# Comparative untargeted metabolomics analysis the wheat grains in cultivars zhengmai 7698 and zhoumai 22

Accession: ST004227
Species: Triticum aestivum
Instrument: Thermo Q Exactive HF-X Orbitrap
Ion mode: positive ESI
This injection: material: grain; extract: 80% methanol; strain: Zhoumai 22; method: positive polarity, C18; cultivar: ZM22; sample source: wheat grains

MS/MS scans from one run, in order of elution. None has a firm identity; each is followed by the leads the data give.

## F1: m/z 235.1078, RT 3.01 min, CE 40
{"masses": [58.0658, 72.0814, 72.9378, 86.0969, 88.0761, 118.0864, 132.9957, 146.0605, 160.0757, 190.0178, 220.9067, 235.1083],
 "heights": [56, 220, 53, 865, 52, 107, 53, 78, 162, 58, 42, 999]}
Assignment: Ion C12H15N2O3+, likely [M+H]+ of C12H14N2O3; structure open. The spectrum may be mixed.

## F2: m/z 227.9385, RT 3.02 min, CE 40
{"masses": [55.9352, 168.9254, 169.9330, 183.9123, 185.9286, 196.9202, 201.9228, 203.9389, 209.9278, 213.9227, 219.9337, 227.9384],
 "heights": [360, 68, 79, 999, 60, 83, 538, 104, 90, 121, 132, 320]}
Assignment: Likely inorganic or metal-containing ion. Confidence 0.80.

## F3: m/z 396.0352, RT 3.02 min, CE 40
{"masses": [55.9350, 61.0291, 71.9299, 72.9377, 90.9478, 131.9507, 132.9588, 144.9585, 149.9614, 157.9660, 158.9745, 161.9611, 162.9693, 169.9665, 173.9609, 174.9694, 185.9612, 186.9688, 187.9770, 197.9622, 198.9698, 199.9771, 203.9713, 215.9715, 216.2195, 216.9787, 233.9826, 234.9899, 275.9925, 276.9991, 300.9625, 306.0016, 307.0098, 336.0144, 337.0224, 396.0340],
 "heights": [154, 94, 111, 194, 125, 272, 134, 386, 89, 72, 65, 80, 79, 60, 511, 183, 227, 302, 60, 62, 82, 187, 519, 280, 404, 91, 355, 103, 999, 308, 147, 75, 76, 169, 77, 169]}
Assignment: Likely inorganic or metal-containing ion. Confidence 0.80.

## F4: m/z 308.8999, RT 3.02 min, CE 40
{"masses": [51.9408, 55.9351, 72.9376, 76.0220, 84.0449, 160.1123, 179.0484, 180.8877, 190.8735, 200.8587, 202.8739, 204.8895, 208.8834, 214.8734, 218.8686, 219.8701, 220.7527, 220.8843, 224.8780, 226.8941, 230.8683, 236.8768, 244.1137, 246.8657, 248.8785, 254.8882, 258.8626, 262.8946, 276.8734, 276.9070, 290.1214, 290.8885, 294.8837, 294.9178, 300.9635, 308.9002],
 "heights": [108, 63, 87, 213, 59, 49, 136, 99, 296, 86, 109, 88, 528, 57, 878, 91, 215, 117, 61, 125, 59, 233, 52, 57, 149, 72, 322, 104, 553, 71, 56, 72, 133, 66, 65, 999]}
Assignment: Likely inorganic or metal-containing ion. Confidence 0.80.

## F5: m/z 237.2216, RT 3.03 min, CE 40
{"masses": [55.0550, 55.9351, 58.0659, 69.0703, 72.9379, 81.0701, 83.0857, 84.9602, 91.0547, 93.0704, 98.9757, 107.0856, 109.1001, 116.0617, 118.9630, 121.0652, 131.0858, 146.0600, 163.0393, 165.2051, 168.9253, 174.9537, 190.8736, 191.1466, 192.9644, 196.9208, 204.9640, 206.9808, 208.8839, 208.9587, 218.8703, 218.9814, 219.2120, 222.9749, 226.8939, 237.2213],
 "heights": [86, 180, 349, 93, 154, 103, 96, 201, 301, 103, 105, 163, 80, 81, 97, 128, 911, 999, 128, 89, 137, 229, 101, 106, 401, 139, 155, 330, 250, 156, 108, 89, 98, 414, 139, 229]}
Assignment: Fragments with one fitting formula: 107.0856 C8H11+, 93.0704 C7H9+, 83.0857 C6H11+, 81.0701 C6H9+, 69.0703 C5H9+. The spectrum may be mixed.

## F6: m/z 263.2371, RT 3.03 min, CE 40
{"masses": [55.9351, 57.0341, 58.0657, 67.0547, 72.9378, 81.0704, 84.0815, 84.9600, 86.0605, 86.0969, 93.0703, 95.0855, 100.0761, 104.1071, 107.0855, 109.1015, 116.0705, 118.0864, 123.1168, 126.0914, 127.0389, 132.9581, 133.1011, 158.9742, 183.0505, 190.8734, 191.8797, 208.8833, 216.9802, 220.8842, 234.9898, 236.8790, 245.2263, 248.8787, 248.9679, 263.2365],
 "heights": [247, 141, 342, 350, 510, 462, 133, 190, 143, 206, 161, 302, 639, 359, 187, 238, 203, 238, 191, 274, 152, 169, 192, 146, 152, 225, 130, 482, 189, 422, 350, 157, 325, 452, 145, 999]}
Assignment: Losses from the precursor: H2O to 245.2263. Fragments with one fitting formula: 133.1011 C10H13+, 123.1168 C9H15+, 109.1015 C8H13+, 107.0855 C8H11+, 95.0855 C7H11+, 93.0703 C7H9+, 81.0704 C6H9+, 67.0547 C5H7+, 58.0657 C3H8N+, 57.0341 C3H5O+. The spectrum may be mixed.

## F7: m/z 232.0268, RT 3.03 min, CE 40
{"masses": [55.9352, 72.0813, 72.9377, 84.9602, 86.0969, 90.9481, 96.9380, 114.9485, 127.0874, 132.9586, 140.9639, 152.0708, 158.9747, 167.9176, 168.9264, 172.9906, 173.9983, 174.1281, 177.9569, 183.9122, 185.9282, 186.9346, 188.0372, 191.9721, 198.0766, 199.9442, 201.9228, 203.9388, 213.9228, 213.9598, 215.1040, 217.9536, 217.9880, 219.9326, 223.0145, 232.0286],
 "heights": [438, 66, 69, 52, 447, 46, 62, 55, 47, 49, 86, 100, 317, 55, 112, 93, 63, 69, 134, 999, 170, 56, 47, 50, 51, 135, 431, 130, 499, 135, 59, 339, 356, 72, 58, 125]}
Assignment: Likely inorganic or metal-containing ion. Confidence 0.80. The spectrum may be mixed.

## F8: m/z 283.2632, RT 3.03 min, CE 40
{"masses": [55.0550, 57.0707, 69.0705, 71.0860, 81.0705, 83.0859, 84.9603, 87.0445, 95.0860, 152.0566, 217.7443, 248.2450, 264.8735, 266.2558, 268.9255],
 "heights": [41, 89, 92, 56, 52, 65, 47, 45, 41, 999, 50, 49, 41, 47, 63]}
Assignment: Ion formula probably C18H35O2+. This spectrum alone may not be enough to confirm it. Some main peaks are unassigned, so the spectrum may be mixed. The spectrum may be mixed.

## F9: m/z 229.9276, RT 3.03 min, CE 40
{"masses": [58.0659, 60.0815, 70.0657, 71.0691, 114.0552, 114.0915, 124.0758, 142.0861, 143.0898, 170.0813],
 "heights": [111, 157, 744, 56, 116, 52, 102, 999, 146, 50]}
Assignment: Unassigned. The spectrum may be mixed.

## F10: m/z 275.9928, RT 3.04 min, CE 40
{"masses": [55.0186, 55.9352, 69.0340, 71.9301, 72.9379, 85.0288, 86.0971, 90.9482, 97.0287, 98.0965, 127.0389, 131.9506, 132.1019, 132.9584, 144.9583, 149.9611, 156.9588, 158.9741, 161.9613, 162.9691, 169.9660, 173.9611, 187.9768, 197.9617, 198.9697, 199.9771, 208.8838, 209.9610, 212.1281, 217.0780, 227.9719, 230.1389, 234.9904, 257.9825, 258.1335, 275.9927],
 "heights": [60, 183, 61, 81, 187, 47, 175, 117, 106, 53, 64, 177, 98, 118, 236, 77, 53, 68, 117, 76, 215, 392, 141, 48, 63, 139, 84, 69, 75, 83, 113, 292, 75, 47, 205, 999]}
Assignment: Likely inorganic or metal-containing ion. This scan alone may not settle the call. Confidence 0.78.

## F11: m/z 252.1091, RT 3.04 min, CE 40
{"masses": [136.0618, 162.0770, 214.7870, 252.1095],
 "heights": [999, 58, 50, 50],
 "assignment": ["C5H6N5+", "C7H8N5+", "", "C10H14N5O3+ precursor"]}
Assignment: [M+H]+ of C10H13N5O3; best candidate, uncertain: Deoxyadenosine, Nc1ncnc2c1ncn2C1CC(O)C(CO)O1. Confidence 0.55.
Ranked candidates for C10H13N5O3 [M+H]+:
  Deoxyadenosine, Nc1ncnc2c1ncn2C1CC(O)C(CO)O1, p=0.55
  5'-deoxyadenosine, CC1OC(n2cnc3c(N)ncnc32)C(O)C1O, p=0.05
  not listed, p=0.40

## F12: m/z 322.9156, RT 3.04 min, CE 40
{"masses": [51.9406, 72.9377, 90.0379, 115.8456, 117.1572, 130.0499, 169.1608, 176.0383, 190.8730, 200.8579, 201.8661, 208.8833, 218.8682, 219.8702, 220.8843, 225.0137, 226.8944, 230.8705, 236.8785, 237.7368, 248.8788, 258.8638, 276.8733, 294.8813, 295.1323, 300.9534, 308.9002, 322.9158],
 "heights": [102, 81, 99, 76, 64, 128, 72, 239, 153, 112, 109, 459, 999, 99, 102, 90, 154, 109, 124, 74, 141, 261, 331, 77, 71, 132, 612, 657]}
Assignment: Likely inorganic or metal-containing ion. Confidence 0.80.

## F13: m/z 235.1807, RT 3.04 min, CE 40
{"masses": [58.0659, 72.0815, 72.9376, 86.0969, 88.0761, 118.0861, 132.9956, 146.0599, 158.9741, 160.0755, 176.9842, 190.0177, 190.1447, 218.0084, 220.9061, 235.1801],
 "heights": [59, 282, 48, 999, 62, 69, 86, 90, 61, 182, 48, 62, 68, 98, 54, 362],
 "assignment": ["C3H8N+", "C4H10N+", "", "C5H12N+", "C4H10NO+", "", "", "", "", "", "", "", "", "", "", "C14H23N2O+ precursor"]}
Assignment: Ion C14H23N2O+, likely [M+H]+ of C14H22N2O; structure open. Class: Carboxylic acids and derivatives. Confidence 0.89. The spectrum may be mixed.

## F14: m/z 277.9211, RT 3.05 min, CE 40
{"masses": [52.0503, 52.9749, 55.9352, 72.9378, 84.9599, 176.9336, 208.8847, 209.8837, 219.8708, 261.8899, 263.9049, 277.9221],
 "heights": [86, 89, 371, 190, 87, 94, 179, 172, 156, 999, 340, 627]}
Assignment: Likely inorganic or metal-containing ion. Confidence 0.80. The spectrum may be mixed.

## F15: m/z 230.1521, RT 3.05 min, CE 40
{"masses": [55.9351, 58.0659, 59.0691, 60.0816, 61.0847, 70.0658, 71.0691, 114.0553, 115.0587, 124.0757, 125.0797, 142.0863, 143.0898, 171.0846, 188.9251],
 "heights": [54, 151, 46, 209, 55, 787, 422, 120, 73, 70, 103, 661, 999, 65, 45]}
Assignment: Fragments with one fitting formula: 124.0757 C7H10NO+, 114.0553 C5H8NO2+, 70.0658 C4H8N+. Often a marker: 70.0658 (proline immonium); isomers are possible. The spectrum may be mixed.

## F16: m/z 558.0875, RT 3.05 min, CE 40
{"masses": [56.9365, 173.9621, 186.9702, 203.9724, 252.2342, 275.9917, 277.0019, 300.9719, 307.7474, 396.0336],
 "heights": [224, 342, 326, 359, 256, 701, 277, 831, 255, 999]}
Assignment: Likely inorganic or metal-containing ion. This scan alone may not settle the call. Confidence 0.78.
